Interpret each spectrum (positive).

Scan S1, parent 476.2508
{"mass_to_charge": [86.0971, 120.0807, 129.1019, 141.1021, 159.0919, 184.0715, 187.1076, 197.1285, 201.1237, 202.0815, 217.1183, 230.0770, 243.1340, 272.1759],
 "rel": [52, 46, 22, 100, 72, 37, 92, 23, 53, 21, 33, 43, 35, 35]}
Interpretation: Fragments with one fitting formula: 159.0919 C10H11N2+, 120.0807 C8H10N+, 86.0971 C5H12N+. Often a marker: 159.0919 (tryptophan immonium), 120.0807 (phenylalanine immonium); isomers are possible. Ranked ion formulas (unconfirmed): C23H34N5O6+ 0.11. tR 222 s.

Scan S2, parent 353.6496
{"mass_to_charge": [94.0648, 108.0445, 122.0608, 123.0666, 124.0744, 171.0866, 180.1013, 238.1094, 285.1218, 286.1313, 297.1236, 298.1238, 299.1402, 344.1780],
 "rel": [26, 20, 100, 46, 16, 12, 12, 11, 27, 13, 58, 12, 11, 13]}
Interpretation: Fragments with one fitting formula: 122.0608 C7H8NO+, 94.0648 C6H8N+. tR 256 s.

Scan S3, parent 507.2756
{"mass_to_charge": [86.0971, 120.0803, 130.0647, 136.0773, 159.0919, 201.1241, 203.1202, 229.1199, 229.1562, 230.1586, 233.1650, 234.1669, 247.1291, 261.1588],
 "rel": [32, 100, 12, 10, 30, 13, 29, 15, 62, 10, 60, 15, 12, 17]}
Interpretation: Fragments with one fitting formula: 159.0919 C10H11N2+, 130.0647 C9H8N+, 120.0803 C8H10N+, 86.0971 C5H12N+. Often a marker: 159.0919 (tryptophan immonium), 120.0803 (phenylalanine immonium), 86.0971 (leucine or isoleucine immonium); isomers are possible. tR 249 s.

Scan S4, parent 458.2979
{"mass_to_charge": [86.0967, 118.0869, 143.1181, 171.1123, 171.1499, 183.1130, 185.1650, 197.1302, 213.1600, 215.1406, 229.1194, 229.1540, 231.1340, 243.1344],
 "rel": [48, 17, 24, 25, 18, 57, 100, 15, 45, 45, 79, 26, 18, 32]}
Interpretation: Tentative composition C21H40N5O6+. tR 225 s.
Fragment ions: 86.0967: C5H12N+; 118.0869: C5H12NO2+; 143.1181: C7H15N2O+; 171.1123: C8H15N2O2+; 171.1499: C9H19N2O+; 183.1130: C9H15N2O2+; 185.1650: C10H21N2O+; 213.1600: C11H21N2O2+; 229.1194: C10H17N2O4+; 231.1340: C10H19N2O4+; 243.1344: C11H19N2O4+

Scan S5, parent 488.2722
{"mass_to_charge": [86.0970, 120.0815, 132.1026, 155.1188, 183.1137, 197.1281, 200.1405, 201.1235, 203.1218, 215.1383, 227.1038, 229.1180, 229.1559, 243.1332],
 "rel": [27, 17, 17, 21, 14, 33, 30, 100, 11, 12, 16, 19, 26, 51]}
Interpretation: Tentative composition C21H38N5O8+. tR 232 s.
Fragment ions: 86.0970: C5H12N+; 120.0815: C8H10N+; 132.1026: C6H14NO2+; 155.1188: C8H15N2O+; 183.1137: C9H15N2O2+; 197.1281: C10H17N2O2+; 200.1405: C9H18N3O2+; 201.1235: C9H17N2O3+; 227.1038: C10H15N2O4+; 229.1180: C10H17N2O4+; 229.1559: C11H21N2O3+

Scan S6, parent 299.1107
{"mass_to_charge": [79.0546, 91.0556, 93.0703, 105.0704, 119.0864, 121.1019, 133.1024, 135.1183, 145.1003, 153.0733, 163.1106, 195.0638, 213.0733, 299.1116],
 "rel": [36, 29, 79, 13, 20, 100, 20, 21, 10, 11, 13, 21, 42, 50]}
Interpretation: Tentatively 3R-[3R-(3R-Hydroxybutyryloxy)-butyryloxy)buteric acid, CC(O)CC(=O)OC(C)CC(=O)OC(C)CC(=O)O (C12H20O7, [M+Na]+). A better scan would help confirm this. tR 254 s.
Fragment ions: 79.0546: C6H7+; 93.0703: C7H9+; 105.0704: C8H9+; 119.0864: C9H11+; 121.1019: C9H13+; 195.0638: C8H12NaO4+; 213.0733: C8H14NaO5+ loss of C4H6O2; 299.1116: C12H20NaO7+ (precursor)
Ranked candidates for C12H20O7 [M+Na]+: 66% 3R-[3R-(3R-Hydroxybutyryloxy)-butyryloxy)buteric acid, CC(O)CC(=O)OC(C)CC(=O)OC(C)CC(=O)O; 34% not listed

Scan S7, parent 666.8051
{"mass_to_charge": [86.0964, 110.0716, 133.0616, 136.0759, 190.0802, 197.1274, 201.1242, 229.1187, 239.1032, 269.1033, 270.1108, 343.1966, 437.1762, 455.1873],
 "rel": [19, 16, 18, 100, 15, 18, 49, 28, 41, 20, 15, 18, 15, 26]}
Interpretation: Fragments with one fitting formula: 136.0759 C8H10NO+, 86.0964 C5H12N+. Often a marker: 136.0759 (tyrosine immonium), 86.0964 (leucine or isoleucine immonium); isomers are possible. tR 244 s.

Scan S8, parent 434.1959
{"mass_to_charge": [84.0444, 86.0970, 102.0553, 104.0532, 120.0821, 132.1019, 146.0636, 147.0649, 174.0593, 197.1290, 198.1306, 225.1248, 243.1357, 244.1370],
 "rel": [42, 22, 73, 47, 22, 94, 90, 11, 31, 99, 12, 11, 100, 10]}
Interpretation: Ion C18H32N3O7S+, likely [M+H]+ of C18H31N3O7S; structure open. tR 257 s.
Fragment ions: 84.0444: C4H6NO+; 86.0970: C5H12N+; 102.0553: C4H8NO2+; 104.0532: C4H10NS+; 132.1019: C6H14NO2+; 146.0636: C6H12NOS+; 174.0593: C7H12NO2S+; 197.1290: C10H17N2O2+; 225.1248: C11H17N2O3+
Ranked candidates for C18H31N3O7S [M+H]+: 17% CSCCC(NC(C)=O)C(=O)NC(CCC(=O)O)C(=O)NC(CC(C)C)C(=O)O (in silico); 4% CCC(C)C(NC(=O)C(CCC(=O)O)NC(=O)C(CCSC)NC(C)=O)C(=O)O (in silico); 79% not listed

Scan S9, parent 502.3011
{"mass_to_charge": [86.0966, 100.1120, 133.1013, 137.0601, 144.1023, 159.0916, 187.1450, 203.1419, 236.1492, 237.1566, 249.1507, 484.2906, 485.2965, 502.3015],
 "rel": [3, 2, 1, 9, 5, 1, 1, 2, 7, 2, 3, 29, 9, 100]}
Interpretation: Tentative composition C25H44NO9+. tR 265 s.
Fragment ions: 86.0966: C5H12N+; 100.1120: C6H14N+; 133.1013: C10H13+; 137.0601: C8H9O2+; 144.1023: C7H14NO2+; 236.1492: C10H22NO5+; 249.1507: C18H19N+•; 484.2906: C25H42NO8+ loss of H2O; 502.3015: C25H44NO9+ (precursor)

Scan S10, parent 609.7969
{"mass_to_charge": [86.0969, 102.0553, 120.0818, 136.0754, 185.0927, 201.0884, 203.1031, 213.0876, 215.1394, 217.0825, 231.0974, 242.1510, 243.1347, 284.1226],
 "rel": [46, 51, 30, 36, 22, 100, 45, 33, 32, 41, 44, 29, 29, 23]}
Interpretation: Fragments with one fitting formula: 120.0818 C8H10N+, 102.0553 C4H8NO2+, 86.0969 C5H12N+. Often a marker: 120.0818 (phenylalanine immonium), 86.0969 (leucine or isoleucine immonium); isomers are possible. tR 227 s.

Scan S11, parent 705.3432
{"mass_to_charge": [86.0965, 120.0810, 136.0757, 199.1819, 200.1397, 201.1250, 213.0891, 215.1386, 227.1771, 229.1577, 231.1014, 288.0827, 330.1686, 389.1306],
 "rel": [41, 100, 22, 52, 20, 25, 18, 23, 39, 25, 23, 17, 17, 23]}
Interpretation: Fragments with one fitting formula: 120.0810 C8H10N+, 86.0965 C5H12N+. Often a marker: 120.0810 (phenylalanine immonium), 86.0965 (leucine or isoleucine immonium); isomers are possible. tR 236 s.

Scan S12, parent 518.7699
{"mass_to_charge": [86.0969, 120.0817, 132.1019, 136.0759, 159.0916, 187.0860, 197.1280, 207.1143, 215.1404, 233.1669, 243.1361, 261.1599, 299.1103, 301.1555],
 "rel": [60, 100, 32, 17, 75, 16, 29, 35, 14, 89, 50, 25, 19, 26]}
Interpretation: Fragments with one fitting formula: 159.0916 C10H11N2+, 136.0759 C8H10NO+, 120.0817 C8H10N+, 86.0969 C5H12N+. Often a marker: 159.0916 (tryptophan immonium), 136.0759 (tyrosine immonium), 120.0817 (phenylalanine immonium); isomers are possible. tR 255 s.

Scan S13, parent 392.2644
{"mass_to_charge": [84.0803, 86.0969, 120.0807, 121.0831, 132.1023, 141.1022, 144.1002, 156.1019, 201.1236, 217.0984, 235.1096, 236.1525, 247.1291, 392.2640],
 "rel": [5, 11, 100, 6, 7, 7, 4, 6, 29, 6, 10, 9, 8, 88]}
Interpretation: Fragments with one fitting formula: 132.1023 C6H14NO2+, 120.0807 C8H10N+, 86.0969 C5H12N+, 84.0803 C5H10N+. Often a marker: 120.0807 (phenylalanine immonium); isomers are possible. tR 237 s.

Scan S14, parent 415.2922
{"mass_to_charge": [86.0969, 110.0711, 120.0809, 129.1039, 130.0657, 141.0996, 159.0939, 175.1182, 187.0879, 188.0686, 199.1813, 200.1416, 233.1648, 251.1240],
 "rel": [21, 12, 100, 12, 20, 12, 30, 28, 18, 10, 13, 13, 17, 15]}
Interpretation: Ion C20H39N4O5+, likely [M+H]+ of C20H38N4O5; structure open. A better scan would help confirm this. tR 242 s.
Fragment ions: 86.0969: C5H12N+; 110.0711: C5H8N3+; 120.0809: C8H10N+; 130.0657: C9H8N+; 187.0879: C11H11N2O+; 199.1813: C11H23N2O+

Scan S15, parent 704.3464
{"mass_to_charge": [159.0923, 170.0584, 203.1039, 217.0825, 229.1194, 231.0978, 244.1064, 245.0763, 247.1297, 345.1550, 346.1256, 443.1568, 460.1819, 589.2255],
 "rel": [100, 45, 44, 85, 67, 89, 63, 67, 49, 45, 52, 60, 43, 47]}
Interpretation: Fragments with one fitting formula: 159.0923 C10H11N2+. Often a marker: 159.0923 (tryptophan immonium); isomers are possible. tR 222 s.

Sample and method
Organism or sample type: Kyphosus
Instrument: maXis
Study design: Untargeted LC-MS/MS of digesta from gut subsections of Kyphosus fish (stomach, midgut, hindgut, pyloric caeca) to describe how gut metabolomes change along the gastrointestinal tract. The design is observational, with five fish sampled at several gut positions, paired with 16S microbiota profiling.
Extract: 50% MeOH/H2O
Material: gut digesta
Method: polar C18, ESI positive, DDA, maXis HD
Gut section: midgut 2
Study: Fishgut Samples from Kona June 2019
Accession: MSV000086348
